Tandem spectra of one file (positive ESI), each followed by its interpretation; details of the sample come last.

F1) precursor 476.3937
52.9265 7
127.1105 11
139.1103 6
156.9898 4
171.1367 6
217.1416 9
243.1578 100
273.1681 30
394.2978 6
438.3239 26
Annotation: Ranked ion formulas (unconfirmed): C26H54NO6+ (23% of fragment height). By mass alone: 171.1367 C10H19O2+. RT = 11.3 min

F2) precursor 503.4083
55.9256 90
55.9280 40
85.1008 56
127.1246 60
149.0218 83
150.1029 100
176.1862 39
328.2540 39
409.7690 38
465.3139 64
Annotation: Tentative composition C32H55O4+. RT = 11.0 min

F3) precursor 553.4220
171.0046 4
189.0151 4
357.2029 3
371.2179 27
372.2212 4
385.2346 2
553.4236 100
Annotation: Ranked ion formulas (unconfirmed): C29H62O7P+ (77% of fragment height). RT = 11.9 min

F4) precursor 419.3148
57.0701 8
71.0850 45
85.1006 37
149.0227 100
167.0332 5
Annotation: Ranked ion formulas (unconfirmed): C26H43O4+ (67% of fragment height). Top candidate: [M+H]+ of C26H42O4. By mass alone: 85.1006 C6H13+, 71.0850 C5H11+. RT = 11.7 min

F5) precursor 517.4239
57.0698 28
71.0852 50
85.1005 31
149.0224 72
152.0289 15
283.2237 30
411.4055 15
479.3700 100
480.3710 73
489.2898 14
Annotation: By mass alone: 85.1005 C6H13+, 71.0852 C5H11+, 57.0698 C4H9+. RT = 11.8 min

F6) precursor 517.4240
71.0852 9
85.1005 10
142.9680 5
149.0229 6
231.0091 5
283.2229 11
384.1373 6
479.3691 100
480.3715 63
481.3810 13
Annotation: By mass alone: 85.1005 C6H13+, 71.0852 C5H11+. RT = 11.7 min

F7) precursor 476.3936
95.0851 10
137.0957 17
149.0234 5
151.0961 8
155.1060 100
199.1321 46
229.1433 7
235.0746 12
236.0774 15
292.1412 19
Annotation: Ion C26H54NO6+, likely [M+NH4]+ of C26H50O6; structure open. A better scan would help confirm this. (p = 0.83). RT = 11.1 min

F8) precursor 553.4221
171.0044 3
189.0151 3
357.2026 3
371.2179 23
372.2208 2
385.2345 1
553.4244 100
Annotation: Ranked ion formulas (unconfirmed): C29H62O7P+ (74% of fragment height). RT = 11.9 min

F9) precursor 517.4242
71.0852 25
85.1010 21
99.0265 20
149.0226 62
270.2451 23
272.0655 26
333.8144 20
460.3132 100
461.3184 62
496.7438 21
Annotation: By mass alone: 85.1010 C6H13+, 71.0852 C5H11+. RT = 12.0 min

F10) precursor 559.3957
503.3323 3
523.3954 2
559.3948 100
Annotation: Ion C32H56NaO6+, likely [M+Na]+ of C32H56O6; structure open. A better scan would help confirm this. (p = 0.71). RT = 11.8 min

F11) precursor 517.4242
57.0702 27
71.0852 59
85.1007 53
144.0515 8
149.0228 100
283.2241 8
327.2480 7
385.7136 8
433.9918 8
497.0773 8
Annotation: Tentative composition C33H57O4+. (p = 0.66). RT = 11.5 min

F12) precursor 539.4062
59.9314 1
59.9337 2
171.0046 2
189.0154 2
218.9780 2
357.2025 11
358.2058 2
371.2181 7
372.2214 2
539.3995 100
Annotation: Ranked ion formulas (unconfirmed): C28H60O7P+ (47% of fragment height). Top candidate: [M+H]+ of C28H59O7P. RT = 11.3 min

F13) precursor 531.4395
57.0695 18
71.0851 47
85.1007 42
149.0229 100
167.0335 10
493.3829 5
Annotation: Tentative composition C34H59O4+. Likely class: Benzene and substituted derivatives. (p = 0.81). RT = 12.0 min

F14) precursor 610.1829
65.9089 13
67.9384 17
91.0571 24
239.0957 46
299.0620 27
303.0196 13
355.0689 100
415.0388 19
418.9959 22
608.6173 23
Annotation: Likely siloxane background ion. A better scan would help confirm this. (p = 0.93). RT = 11.6 min

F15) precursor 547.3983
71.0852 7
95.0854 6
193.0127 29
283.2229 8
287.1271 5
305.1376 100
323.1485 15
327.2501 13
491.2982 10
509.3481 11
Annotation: Ion C33H55O6+, likely [M+H]+ of C33H54O6; structure open. Likely class: Benzene and substituted derivatives. (p = 0.93). RT = 10.9 min.
Candidates for C33H54O6 [M+H]+, with the chance of each: 0.18 trioctyl benzene-1,2,4-tricarboxylate, CCCCCCCCOC(=O)c1ccc(C(=O)OCCCCCCCC)c(C(=O)OCCCCCCCC)c1; 0.12 Tris(2-ethylhexyl)trimellitate, CCCCC(CC)COC(=O)c1ccc(C(=O)OCC(CC)CCCC)c(C(=O)OCC(CC)CCCC)c1; 0.08 tris(6-methylheptyl) benzene-1,2,4-tricarboxylate, CC(C)CCCCCOC(=O)c1ccc(C(=O)OCCCCCC(C)C)c(C(=O)OCCCCCC(C)C)c1; 0.04 trioctan-2-yl benzene-1,2,4-tricarboxylate, CCCCCCC(C)OC(=O)c1ccc(C(=O)OC(C)CCCCCC)c(C(=O)OC(C)CCCCCC)c1; 0.58 not listed

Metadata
Source given for the study: environmental samples
MS platform: Q Exactive
Setting: GOSHIP cruise, Pacific, deep water (>500 m)
Material: deep seawater dissolved organic matter
Title: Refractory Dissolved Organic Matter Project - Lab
